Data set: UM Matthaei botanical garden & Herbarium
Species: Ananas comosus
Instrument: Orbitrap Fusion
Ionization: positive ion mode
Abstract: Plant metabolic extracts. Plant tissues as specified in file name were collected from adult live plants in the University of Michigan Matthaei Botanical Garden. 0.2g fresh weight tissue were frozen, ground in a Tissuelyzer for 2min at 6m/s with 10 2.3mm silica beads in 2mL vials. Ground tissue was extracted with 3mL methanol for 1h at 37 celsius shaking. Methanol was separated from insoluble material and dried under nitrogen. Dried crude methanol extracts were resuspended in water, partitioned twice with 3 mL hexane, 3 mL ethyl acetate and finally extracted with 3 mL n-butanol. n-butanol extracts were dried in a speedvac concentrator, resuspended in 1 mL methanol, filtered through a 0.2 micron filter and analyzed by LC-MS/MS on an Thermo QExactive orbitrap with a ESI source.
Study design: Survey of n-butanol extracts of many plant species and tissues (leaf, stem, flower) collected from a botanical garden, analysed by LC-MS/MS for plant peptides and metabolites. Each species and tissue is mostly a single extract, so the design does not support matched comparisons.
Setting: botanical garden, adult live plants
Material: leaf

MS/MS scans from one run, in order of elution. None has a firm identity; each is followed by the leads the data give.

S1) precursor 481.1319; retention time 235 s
481.1314/1.00 C20H26NaO12+ (precursor)
437.1420/0.51 C19H26NaO10+ (CO2 lost)
319.1289/0.27
209.0808/0.27 C11H13O4+
210.0842/0.24
207.0649/0.16 C11H11O4+
233.0783/0.14 C11H14NaO4+
232.0705/0.13 C11H13NaO4+•
395.1309/0.11 C17H24NaO9+ (C3H2O3 lost)
301.1176/0.08
271.0421/0.07 C9H12NaO8+
177.0546/0.07 C10H9O3+
181.0859/0.06 C10H13O3+
215.0668/0.05
227.0524/0.05 C8H12NaO6+
182.0890/0.05
149.0597/0.04 C9H9O2+
178.0577/0.04
283.1073/0.04
440.0387/0.03
319.9982/0.03
422.0282/0.03
319.0935/0.02
166.0496/0.02
120.0807/0.02
153.0908/0.02
338.0097/0.02
150.0626/0.02
Best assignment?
C20H26NaO12+; most likely C20H26O12 as [M+Na]+. No structure assigned. Likely class: Organooxygen compounds. A better scan would help confirm this. Estimated probability 0.86.
Structure candidates for C20H26O12 [M+Na]+, most likely first: COc1cc(C=CCO)cc(OC)c1OC1OC(COC(=O)CC(=O)O)C(O)C(O)C1O (in silico): 16%; other: 84%

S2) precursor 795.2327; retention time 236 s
409.1106/1.00 C17H22NaO10+
409.1831/0.90 C19H30NaO8+
185.0421/0.16 C6H10NaO5+
247.0576/0.13 C11H12NaO5+
Which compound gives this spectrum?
Tentative composition C34H44NaO20+. Estimated probability 0.56.

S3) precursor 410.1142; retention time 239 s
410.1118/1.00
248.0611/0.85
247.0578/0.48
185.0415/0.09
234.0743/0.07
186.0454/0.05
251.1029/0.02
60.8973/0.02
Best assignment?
The ion is C17H22NaO10+. What was isolated is the M+1 isotope of that ion.

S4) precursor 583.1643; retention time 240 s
583.1628/1.00 C24H32NaO15+ (precursor)
379.0996/0.75 C16H20NaO9+
361.0879/0.19 C16H18NaO8+
379.0540/0.05
167.0313/0.05 C6H8NaO4+
245.0628/0.04 C8H14NaO7+
381.1942/0.03
67.8892/0.02
Best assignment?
[M+Na]+ of C24H32O15; a weak lead is COc1cc(C=CC(=O)OC2C(O)C(CO)OC2(CO)OC2OC(COC(C)=O)C(O)C(O)C2O)ccc1O or something close to it. Likely class: Cinnamic acids and derivatives. Estimated probability 0.52.
Structure candidates for C24H32O15 [M+Na]+, most likely first: COc1cc(C=CC(=O)OC2C(O)C(CO)OC2(CO)OC2OC(COC(C)=O)C(O)C(O)C2O)ccc1O: 18%; COc1cc(C=CC(=O)OCC2OC(CO)(OC3OC(COC(C)=O)C(O)C(O)C3O)C(O)C2O)ccc1O: 9%; COc1cc(C=CC(=O)OC2C(O)C(CO)OC2(CO)OC2OC(CO)C(O)C(O)C2OC(C)=O)ccc1O (in silico): 6%; other: 67%

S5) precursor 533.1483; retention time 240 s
329.0837/1.00 C12H18NaO9+
533.1466/0.68 C20H30NaO15+ (precursor)
227.0524/0.66 C8H12NaO6+
446.9052/0.06
423.9581/0.06
392.1388/0.06
96.1110/0.05
78.9281/0.05
Best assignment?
Tentative composition C20H30NaO15+. Likely class: Carboxylic acids and derivatives. Estimated probability 0.82.
Structure candidates for C20H30O15 [M+Na]+, most likely first: CC(=O)OCC1OC(OC2(COC(C)=O)OC(CO)C(O)C2O)C(OC(C)=O)C(O)C1OC(C)=O: 20%; CC(=O)OCC1OC(OC2(COC(C)=O)OC(CO)C(O)C2O)C(OC(C)=O)C(OC(C)=O)C1O: 12%; other: 68%

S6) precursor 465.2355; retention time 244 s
120.0810/1.00 C8H10N+
223.1080/0.63 C11H15N2O3+
215.1389/0.63 C10H19N2O3+
86.0970/0.24 C5H12N+
243.1330/0.22 C11H19N2O4+
202.0584/0.18 C7H10N2O5+•
201.0544/0.18 C12H9O3+
261.1599/0.12 C15H21N2O2+
197.1286/0.10 C10H17N2O2+
223.0606/0.09
219.0654/0.09 C12H11O4+
167.0707/0.09 C9H11O3+
405.2460/0.08
210.0847/0.08
220.0690/0.07
354.1055/0.07
315.8212/0.07
192.0777/0.06 C9H10N3O2+
279.1318/0.06
182.0805/0.06 C9H12NO3+
225.1221/0.06
249.1589/0.06 C14H21N2O2+
356.1184/0.06
209.0800/0.06
285.1235/0.05 C16H17N2O3+ (C6H16N2O4 lost)
401.9935/0.05
370.8650/0.05
370.2133/0.05 C21H28N3O3+ (CH5NO4 lost)
What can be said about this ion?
C22H33N4O7+; most likely C22H32N4O7 as [M+H]+. No structure assigned. Estimated probability 0.78.

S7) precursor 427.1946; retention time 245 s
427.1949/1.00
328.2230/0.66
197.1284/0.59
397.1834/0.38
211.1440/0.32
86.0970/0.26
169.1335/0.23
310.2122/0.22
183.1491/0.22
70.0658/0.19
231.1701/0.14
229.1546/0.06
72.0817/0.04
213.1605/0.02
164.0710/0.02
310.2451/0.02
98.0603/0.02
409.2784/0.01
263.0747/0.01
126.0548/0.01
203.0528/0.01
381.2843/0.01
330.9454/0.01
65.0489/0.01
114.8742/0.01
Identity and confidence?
Precursor loses CH2O to 397.1834. Small ions: 86.0970 C5H12N+, 72.0817 C4H10N+, 70.0658 C4H8N+. Formula: undetermined. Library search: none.

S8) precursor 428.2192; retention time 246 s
219.1491/1.00 C13H19N2O+
120.0809/0.45 C8H10N+
247.1440/0.38 C14H19N2O2+ (C9H11NO3 lost)
72.0814/0.18 C4H10N+
266.1069/0.17
329.2256/0.09
182.0809/0.08 C9H12NO3+
182.0494/0.07
127.0393/0.07
197.1287/0.06 C10H17N2O2+
145.0494/0.06 C6H9O4+
398.1829/0.05
86.0968/0.05 C5H12N+
136.0758/0.05 C8H10NO+
281.1501/0.04 C14H21N2O4+ (C9H9NO lost)
85.0289/0.04 C4H5O2+
211.1441/0.04 C11H19N2O2+
311.2161/0.03
248.0962/0.03
105.0550/0.03
328.2239/0.03
198.1312/0.03
169.1335/0.03
87.1002/0.02
97.0290/0.02
70.0658/0.02
183.1501/0.02
232.1734/0.02
Which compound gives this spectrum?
C23H30N3O5+; most likely C23H29N3O5 as [M+H]+. No structure assigned. Estimated probability 0.83.
Structure candidates for C23H29N3O5 [M+H]+, most likely first: Val-Phe-Tyr, CC(C)C(N)C(=O)NC(Cc1ccccc1)C(=O)NC(Cc1ccc(O)cc1)C(=O)O: 21%; Phe-Val-Tyr, CC(C)C(NC(=O)C(N)Cc1ccccc1)C(=O)NC(Cc1ccc(O)cc1)C(=O)O: 20%; CCCC(NC(=O)C(N)Cc1ccccc1)C(=O)NC(Cc1ccc(O)cc1)C(=O)O (in silico): 3%; other: 56%

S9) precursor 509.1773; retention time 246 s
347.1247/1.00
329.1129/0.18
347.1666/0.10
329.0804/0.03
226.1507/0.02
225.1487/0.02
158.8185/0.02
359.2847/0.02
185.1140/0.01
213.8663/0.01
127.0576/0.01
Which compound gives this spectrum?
Precursor loses C6H10O5 to 347.1247, C6H12O6 to 329.1129. Formula: undetermined. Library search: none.

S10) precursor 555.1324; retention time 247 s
511.1428/1.00 C23H27O13+ (CO2 lost)
185.0419/0.41
449.1407/0.27
295.1256/0.15
469.1301/0.15
451.1248/0.11 C21H23O11+ (C3H4O4 lost)
367.0978/0.08
493.1318/0.07
425.1857/0.07
235.2758/0.06
414.9151/0.06
374.0410/0.05
73.9522/0.05
Which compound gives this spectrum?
Tentative composition C24H27O15+. A better scan would help confirm this. Estimated probability 0.67.

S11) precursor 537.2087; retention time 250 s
301.1181/1.00 C16H17N2O4+
204.0655/0.90 C11H10NO3+
343.1287/0.49 C18H19N2O5+ (C7H14O6 lost)
166.0861/0.22 C9H12NO2+
357.1443/0.14 C19H21N2O5+ (C6H12O6 lost)
273.1230/0.07 C15H17N2O3+
375.1073/0.05 C19H19O8+ (C6H14N2O3 lost)
319.1286/0.05 C16H19N2O5+
190.0498/0.05 C10H8NO3+
325.1175/0.04
148.0389/0.04
283.1075/0.03
375.1547/0.03
339.1340/0.02
172.0393/0.02
255.1125/0.02
138.0912/0.02
122.0602/0.02
136.0752/0.02
334.0904/0.02
222.0755/0.02
85.0288/0.02
329.1479/0.01
357.1013/0.01
166.0498/0.01
110.0967/0.01
361.1746/0.01
Best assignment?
C25H33N2O11+; most likely C25H32N2O11 as [M+H]+. No structure assigned. Estimated probability 0.70.

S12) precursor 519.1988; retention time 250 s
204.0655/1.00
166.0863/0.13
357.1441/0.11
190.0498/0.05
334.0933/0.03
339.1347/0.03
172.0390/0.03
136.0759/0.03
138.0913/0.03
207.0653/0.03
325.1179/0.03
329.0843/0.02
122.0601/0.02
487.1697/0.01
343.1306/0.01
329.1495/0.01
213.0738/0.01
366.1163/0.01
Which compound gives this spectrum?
Candidate ion formulas, none certain: C25H31N2O10+ (score 0.12, explains 91%). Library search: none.

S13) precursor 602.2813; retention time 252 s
167.0702/1.00 C9H11O3+
405.1904/0.39 C22H29O7+ (C6H15NO6 lost)
193.0858/0.34 C11H13O3+
355.1537/0.29
163.0753/0.24 C10H11O2+
387.1800/0.22
233.1169/0.08 C14H17O3+
179.0702/0.06 C10H11O3+
237.1123/0.06 C13H17O4+
181.0863/0.06 C10H13O3+
323.1291/0.06 C20H19O4+
151.0756/0.05 C9H11O2+
177.0913/0.05 C11H13O2+
187.0755/0.04
161.0599/0.04
251.1274/0.03
219.1020/0.03
201.0915/0.03
205.0858/0.02
131.0495/0.02
137.0601/0.02
147.0440/0.02
207.1015/0.01
291.1007/0.01
173.0604/0.01
175.0753/0.01
195.1027/0.01
What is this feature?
[M+NH4]+ of C28H40O13; a weak lead is COc1cc(CC(CO)C(COC2OC(CO)C(O)C(O)C2O)Cc2cc(OC)c(O)c(OC)c2)cc(OC)c1O or something close to it. Estimated probability 0.51.
Structure candidates for C28H40O13 [M+NH4]+, most likely first: COc1cc(CC(CO)C(COC2OC(CO)C(O)C(O)C2O)Cc2cc(OC)c(O)c(OC)c2)cc(OC)c1O: 23%; COCC(Cc1cc(OC)c(O)c(OC)c1)C(COC1OC(CO)C(O)C(O)C1O)Cc1cc(O)c(O)c(OC)c1: 4%; COc1cc(CC(CO)C(CO)Cc2cc(OC)c(OC3OC(CO)C(O)C(O)C3O)c(OC)c2)cc(OC)c1O: 3%; other: 70%

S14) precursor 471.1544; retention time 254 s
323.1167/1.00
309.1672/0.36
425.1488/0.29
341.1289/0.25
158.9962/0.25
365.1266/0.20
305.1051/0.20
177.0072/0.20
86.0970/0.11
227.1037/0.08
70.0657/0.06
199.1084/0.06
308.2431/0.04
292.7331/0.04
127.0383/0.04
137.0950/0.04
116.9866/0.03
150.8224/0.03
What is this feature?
Precursor loses CH2O2 to 425.1488. Small ions: 86.0970 C5H12N+, 70.0657 C4H8N+. Candidate ion formulas, none certain: C19H27N4O8S+ (score 0.12, explains 91%). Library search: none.

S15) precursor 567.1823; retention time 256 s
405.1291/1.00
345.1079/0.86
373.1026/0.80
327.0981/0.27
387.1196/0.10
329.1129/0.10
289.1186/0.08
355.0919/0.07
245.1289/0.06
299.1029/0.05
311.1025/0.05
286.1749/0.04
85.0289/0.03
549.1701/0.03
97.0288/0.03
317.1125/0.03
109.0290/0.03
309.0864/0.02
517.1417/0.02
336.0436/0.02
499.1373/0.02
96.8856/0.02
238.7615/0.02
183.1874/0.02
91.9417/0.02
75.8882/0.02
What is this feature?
Precursor loses C6H10O5 to 405.1291, C6H12O6 to 387.1196. Candidate ion formulas, none certain: C25H31N2O13+ (score 0.75, explains 95%). Top candidate: [M+H]+ of C25H30N2O13. Under C25H31N2O13+: main product ions: 405.1291 C19H21N2O8+, 387.1196 C19H19N2O7+, 373.1026 C18H17N2O7+, 355.0919 C18H15N2O6+, 345.1079 C17H17N2O6+, 329.1129 C17H17N2O5+, 327.0981 C17H15N2O5+, 311.1025 C17H15N2O4+, 299.1029 C16H15N2O4+, 289.1186 C15H17N2O4+, 245.1289 C14H17N2O2+. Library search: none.

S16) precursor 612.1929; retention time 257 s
151.0390/1.00 C8H7O3+
121.0286/0.46 C7H5O2+
265.0705/0.14 C13H13O6+
169.0496/0.12 C8H9O4+
295.0814/0.09 C14H15O7+
313.0919/0.08 C14H17O8+
283.0813/0.08 C13H15O7+
415.1022/0.03
109.0285/0.02
139.0390/0.02
433.1114/0.02
81.0342/0.02
127.0388/0.01
97.0285/0.01
379.3080/0.01
Identity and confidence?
Likely COc1cc2ccc1OC1OC(COC(=O)c3ccc(cc3)OC3OC(COC2=O)C(O)C(O)C3O)C(O)C(O)C1O or a close isomer (C27H30O15, [M+NH4]+). Estimated probability 0.71.
Structure candidates for C27H30O15 [M+NH4]+, most likely first: COc1cc2ccc1OC1OC(COC(=O)c3ccc(cc3)OC3OC(COC2=O)C(O)C(O)C3O)C(O)C(O)C1O: 71%; other: 29%

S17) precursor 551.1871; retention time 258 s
389.1341/1.00 C19H21N2O7+ (C6H10O5 lost)
329.1130/0.93 C17H17N2O5+
357.1083/0.79 C18H17N2O6+ (C7H14O6 lost)
311.1025/0.76 C17H15N2O4+
371.1233/0.76 C19H19N2O6+ (C6H12O6 lost)
339.0970/0.60 C18H15N2O5+
501.1493/0.15 C24H25N2O10+ (CH6O2 lost)
313.1180/0.14 C17H17N2O4+
343.1266/0.14 C15H21NO8+•
97.0290/0.10 C5H5O2+
283.1068/0.09 C16H15N2O3+
207.0649/0.08 C11H11O4+
208.0692/0.08
297.0893/0.08
533.1763/0.07 C25H29N2O11+ (H2O lost)
375.1171/0.07
271.1072/0.07 C15H15N2O3+
502.9043/0.06
85.0289/0.06 C4H5O2+
365.2442/0.06
301.1110/0.05
127.0384/0.05
81.8965/0.05
Best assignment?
Tentative composition C25H31N2O12+. Another ion of the same compound would help confirm this. Estimated probability 0.59.

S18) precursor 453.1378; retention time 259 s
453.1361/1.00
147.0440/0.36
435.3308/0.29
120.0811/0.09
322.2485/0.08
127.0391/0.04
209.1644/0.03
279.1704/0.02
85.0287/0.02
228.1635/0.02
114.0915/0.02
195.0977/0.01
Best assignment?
Small ions: 120.0811 C8H10N+, 85.0287 C4H5O2+. Formula: undetermined. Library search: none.

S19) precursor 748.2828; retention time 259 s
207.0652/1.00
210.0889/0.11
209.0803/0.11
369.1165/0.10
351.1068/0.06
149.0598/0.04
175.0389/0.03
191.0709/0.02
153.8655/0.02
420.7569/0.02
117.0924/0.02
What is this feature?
Candidate ion formulas, none certain: C36H46NO16+ (score 0.30, explains 86%). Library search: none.
